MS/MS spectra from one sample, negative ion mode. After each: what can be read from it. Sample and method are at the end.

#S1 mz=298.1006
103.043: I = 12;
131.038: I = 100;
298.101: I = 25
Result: Candidate ion formulas, none certain: C13H14F2N3O3- (score 0.11, explains 91%). CE 27.5.

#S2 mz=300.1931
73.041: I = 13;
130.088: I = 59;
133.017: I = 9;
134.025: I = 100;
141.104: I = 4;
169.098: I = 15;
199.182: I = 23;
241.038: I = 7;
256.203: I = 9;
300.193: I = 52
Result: Candidate ion formulas, none certain: C12H31NO5P- (score 0.12, explains 43%). Fragments with one fitting formula: 169.098 C8H13N2O2-, 130.088 C6H12NO2-, 73.041 C2H5N2O-. CE 27.5.

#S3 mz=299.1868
57.035: I = 8 "C3H5O-";
69.035: I = 10 "C4H5O-";
85.030: I = 32 "C4H5O2-";
97.066: I = 9 "C6H9O-";
125.061: I = 6 "C7H9O2-";
137.097: I = 12 "C9H13O-";
143.072: I = 80 "C7H11O3-";
207.103: I = 20;
225.114: I = 10 "C12H17O4- (loss of C4H10O)";
299.186: I = 100 "precursor"
Result: A weak lead: FA 16:2;O3, C16H28O5, [M-H]-. (p = 0.75). CE 27.5.

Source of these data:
Organism listed for the study: Aconitum carmichaelii
Mass spectrometer: Q Exactive
Project: Reference metabolome of Aconitum carmichaelii, several tissues, redundant spectra removed
